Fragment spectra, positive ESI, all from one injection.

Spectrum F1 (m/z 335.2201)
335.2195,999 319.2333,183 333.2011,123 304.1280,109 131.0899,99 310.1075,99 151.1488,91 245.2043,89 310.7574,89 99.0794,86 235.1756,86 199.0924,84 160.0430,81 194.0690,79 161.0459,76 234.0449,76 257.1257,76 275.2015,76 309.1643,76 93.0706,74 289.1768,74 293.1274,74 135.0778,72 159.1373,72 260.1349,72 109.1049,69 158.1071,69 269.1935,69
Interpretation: Composition C20H31O4+; not identified further. This scan alone may not settle the call. tR 6.1 min.

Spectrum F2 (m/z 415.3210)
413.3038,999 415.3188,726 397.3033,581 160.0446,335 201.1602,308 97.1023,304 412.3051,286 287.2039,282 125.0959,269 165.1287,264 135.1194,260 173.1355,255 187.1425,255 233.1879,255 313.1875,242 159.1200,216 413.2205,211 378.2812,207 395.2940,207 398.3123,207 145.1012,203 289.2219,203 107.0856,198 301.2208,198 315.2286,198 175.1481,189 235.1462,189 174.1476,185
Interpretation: Tentative composition C27H43O3+. Much of the strong signal is not assigned to this ion. tR 6.1 min.

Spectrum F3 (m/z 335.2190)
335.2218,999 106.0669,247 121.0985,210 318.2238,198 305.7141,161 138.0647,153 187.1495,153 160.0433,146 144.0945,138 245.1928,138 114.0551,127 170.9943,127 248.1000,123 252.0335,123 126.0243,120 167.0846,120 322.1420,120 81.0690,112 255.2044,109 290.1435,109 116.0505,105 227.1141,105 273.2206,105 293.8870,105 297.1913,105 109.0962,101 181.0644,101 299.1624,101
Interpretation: Tentative composition C18H32NaO4+. This scan alone may not settle the call. Much of the strong signal is not assigned to this ion. tR 6.1 min.

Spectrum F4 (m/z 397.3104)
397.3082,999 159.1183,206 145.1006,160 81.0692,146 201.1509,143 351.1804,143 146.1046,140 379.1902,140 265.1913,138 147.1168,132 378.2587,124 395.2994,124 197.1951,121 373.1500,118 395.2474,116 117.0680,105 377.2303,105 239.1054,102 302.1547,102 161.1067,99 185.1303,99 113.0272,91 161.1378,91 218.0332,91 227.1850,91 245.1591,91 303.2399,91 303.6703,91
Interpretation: Tentative composition C27H41O2+. tR 6.1 min.

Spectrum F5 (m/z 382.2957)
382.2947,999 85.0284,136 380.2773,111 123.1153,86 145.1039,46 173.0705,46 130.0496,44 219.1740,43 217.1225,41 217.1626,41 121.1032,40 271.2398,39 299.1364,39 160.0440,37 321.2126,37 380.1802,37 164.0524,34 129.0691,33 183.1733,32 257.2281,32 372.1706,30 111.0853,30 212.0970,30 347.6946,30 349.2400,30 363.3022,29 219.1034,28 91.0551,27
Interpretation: Tentative composition C22H40NO4+. tR 6.1 min.

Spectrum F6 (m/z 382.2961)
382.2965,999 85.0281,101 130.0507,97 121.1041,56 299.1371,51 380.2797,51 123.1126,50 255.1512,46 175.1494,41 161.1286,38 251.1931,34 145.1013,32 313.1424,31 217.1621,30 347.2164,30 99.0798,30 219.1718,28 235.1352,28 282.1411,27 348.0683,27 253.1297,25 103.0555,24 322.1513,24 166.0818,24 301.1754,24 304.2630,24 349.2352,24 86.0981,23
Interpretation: Tentative composition C22H40NO4+. tR 6.1 min.

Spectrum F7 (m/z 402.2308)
402.2312,999 [precursor] 400.3070,986 277.2140,747 [C18H29O2+ (C2H7NO3S lost)] 81.0691,226 [C6H9+] 145.1057,156 [C8H17S+] 126.0235,153 [C2H8NO3S+] 121.1023,143 [C9H13+] 133.1021,140 [C10H13+] 95.0863,137 [C7H11+] 400.2436,118 164.0369,100 [C5H10NO3S+] 147.1142,94 151.1122,92 [C10H15O+] 173.1277,83 259.2016,81 357.1725,81 [C18H29O5S+ (C2H7N lost)] 278.2274,76 123.0757,75 231.2220,72 383.3276,72 131.0873,69 [C7H15S+] 179.1776,69 [C13H23+] 84.0452,65 [C4H6NO+] 187.0917,64 223.1682,64 [C14H23O2+ (C6H13NO3S lost)] 323.2540,64 358.1678,64 [C17H28NO5S+ (C3H8 lost)] 83.0849,62 [C6H11+]
Interpretation: Tentative composition C20H36NO5S+. This scan alone may not settle the call. (p = 0.83). tR 6.1 min.

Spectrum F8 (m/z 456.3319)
456.3321,999 [precursor] 277.2166,262 [C18H29O2+ (C7H17NO4 lost)] 454.2254,162 85.0281,159 [C4H5O2+] 164.0357,146 [C8H6NO3+] 295.2358,128 135.1169,85 [C10H15+] 454.3128,71 121.1036,69 454.3433,67 177.1267,60 [C12H17O+] 95.0836,56 296.2373,56 131.0823,54 149.0965,54 [C10H13O+] 454.2798,54 130.0503,53 [C5H8NO3+] 136.0730,52 81.0702,43 [C6H9+] 157.1010,43 [C12H13+] 106.0611,43 413.2498,40 189.1152,38 397.2040,38 409.3117,38 119.0856,36 [C9H11+] 319.2021,36 217.1273,36
Interpretation: A weak lead: CAR 18:2;O2, C25H45NO6, [M+H]+. This scan alone may not settle the call. (p = 0.58). tR 6.1 min.

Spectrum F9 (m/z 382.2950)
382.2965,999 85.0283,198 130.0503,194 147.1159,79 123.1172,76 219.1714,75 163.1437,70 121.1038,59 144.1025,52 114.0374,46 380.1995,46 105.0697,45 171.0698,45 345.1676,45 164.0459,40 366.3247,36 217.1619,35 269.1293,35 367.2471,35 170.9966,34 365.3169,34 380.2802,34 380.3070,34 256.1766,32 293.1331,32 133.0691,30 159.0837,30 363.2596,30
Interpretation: Tentative composition C22H40NO4+. tR 6.2 min.

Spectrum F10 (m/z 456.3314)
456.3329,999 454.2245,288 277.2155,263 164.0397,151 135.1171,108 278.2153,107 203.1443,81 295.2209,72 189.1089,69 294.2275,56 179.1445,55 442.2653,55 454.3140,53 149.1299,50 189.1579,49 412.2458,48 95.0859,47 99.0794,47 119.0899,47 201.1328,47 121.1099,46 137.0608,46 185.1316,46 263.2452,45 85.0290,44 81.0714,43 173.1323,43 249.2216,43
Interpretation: Tentative composition C25H46NO6+. This scan alone may not settle the call. tR 6.2 min.

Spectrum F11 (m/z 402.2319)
402.2306,999 [precursor] 277.2171,583 400.3051,349 123.1165,131 [C9H15+] 164.0344,123 [C8H6NO3+] 400.2314,115 95.0868,112 [C7H11+] 145.0989,101 278.2212,90 97.0991,80 147.1206,80 [C8H19S+] 83.0835,75 231.2116,72 85.0645,64 [C5H9O+] 241.1915,64 195.1020,63 [C11H15O3+] 400.3682,63 126.0192,59 [C5H4NO3+] 135.0846,59 [C6H15OS+] 217.1688,55 235.1652,55 135.1136,54 197.1916,54 [C13H25O+] 81.0730,53 133.0987,53 385.2717,53 162.1298,52 [C8H20NS+] 117.0677,51
Interpretation: A weak lead: FA 18:3;O amide of taurine, C20H35NO5S, [M+H]+. This scan alone may not settle the call. (p = 0.54). tR 6.2 min.

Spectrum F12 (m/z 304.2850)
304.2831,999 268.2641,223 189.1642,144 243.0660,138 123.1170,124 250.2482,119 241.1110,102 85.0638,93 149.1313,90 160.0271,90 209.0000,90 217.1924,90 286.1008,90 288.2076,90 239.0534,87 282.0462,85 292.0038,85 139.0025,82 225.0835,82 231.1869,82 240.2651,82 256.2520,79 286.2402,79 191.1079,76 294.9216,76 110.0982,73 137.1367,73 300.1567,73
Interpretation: Tentative composition C17H38NO3+. This scan alone may not settle the call. tR 6.2 min.

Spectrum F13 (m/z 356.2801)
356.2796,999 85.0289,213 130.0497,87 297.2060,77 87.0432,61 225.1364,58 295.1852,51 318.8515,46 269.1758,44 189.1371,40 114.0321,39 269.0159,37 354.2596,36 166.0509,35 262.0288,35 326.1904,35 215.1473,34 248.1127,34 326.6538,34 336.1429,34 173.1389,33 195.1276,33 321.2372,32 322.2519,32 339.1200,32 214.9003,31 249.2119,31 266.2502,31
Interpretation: Tentative composition C20H38NO4+. tR 6.2 min.

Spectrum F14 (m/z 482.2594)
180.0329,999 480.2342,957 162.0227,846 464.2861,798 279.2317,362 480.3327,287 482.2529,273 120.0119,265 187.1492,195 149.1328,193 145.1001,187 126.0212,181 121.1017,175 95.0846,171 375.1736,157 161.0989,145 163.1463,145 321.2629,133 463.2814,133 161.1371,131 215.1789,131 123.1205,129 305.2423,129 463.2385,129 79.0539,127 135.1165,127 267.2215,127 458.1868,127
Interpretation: Tentative composition C21H40NO11+. The call may need more than this one scan. Much of the strong signal is not assigned to this ion. tR 6.2 min.

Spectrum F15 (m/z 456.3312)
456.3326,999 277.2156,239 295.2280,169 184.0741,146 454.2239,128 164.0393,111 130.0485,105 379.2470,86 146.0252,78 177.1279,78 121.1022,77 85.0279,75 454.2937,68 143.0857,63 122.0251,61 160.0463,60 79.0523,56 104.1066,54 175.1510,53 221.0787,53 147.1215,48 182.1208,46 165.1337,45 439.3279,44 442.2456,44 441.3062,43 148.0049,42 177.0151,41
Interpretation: Low-mass fragments fit 143.0857 C11H11+, 121.1022 C9H13+, 104.1066 C5H14NO+. No confident formula. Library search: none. tR 6.2 min.

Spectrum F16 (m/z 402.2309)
402.2312,999 [precursor] 400.3072,560 126.0228,336 [C2H8NO3S+] 277.2189,336 95.0850,187 [C7H11+] 135.1163,92 [C10H15+] 147.1162,91 [C11H15+] 241.1807,87 [C14H25O3+ (C6H11NO2S lost)] 383.3450,81 261.2197,75 [C18H29O+ (C2H7NO4S lost)] 109.1057,74 125.0256,74 [C3H9O3S+] 223.1673,74 [C14H23O2+ (C6H13NO3S lost)] 231.2046,74 121.1019,71 [C9H13+] 157.0967,64 353.6986,63 384.3306,63 83.0491,61 [C5H7O+] 344.1583,61 76.0209,60 [C2H6NS+] 323.7571,60 376.1641,60 81.0715,58 [C6H9+] 179.1865,58 279.2289,58 [C18H31O2+ (C2H5NO3S lost)] 377.7425,58 383.2861,57
Interpretation: Tentative composition C20H36NO5S+. Likely class: Fatty Acyls. This scan alone may not settle the call. (p = 0.86). tR 6.2 min.

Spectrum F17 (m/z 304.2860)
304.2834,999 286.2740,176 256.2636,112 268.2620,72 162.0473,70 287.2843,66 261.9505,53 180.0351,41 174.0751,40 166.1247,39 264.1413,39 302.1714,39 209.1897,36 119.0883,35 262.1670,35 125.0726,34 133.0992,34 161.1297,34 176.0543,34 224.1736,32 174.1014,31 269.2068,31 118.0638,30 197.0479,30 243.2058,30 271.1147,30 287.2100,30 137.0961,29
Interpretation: Composition C17H38NO3+; not identified further. This scan alone may not settle the call. tR 6.2 min.

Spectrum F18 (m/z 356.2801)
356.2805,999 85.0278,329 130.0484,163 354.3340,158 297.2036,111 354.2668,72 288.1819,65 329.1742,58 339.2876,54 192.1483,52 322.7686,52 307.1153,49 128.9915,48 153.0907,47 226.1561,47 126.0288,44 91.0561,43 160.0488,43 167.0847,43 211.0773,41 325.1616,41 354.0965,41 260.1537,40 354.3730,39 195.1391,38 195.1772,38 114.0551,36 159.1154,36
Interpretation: Tentative composition C20H38NO4+. tR 6.2 min.

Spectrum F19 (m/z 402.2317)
402.2304,999 [precursor] 400.3033,972 277.2147,580 [C18H29O2+ (C2H7NO3S lost)] 359.1902,352 [C18H31O5S+ (C2H5N lost)] 383.3310,228 164.0374,196 [C5H10NO3S+] 219.1741,188 [C15H23O+ (C5H13NO4S lost)] 278.2186,181 135.1166,166 [C10H15+] 259.2005,164 81.0703,154 [C6H9+] 295.2223,131 173.1349,127 [C10H21S+] 242.1067,118 [C8H20NO5S+ (C12H16 lost)] 121.1006,105 [C9H13+] 323.2519,103 400.2236,99 126.0282,91 199.1440,89 383.9398,88 119.0890,84 [C6H15S+] 176.0912,84 [C7H14NO4+] 122.0271,80 [C3H8NO2S+] 149.1292,80 177.1640,80 [C13H21+] 245.1483,80 87.0300,76 357.1675,76
Interpretation: Tentative composition C20H36NO5S+. This scan alone may not settle the call. (p = 0.83). tR 6.2 min.

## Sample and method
Species: Mus musculus
Mass spectrometer: maXis
Preparation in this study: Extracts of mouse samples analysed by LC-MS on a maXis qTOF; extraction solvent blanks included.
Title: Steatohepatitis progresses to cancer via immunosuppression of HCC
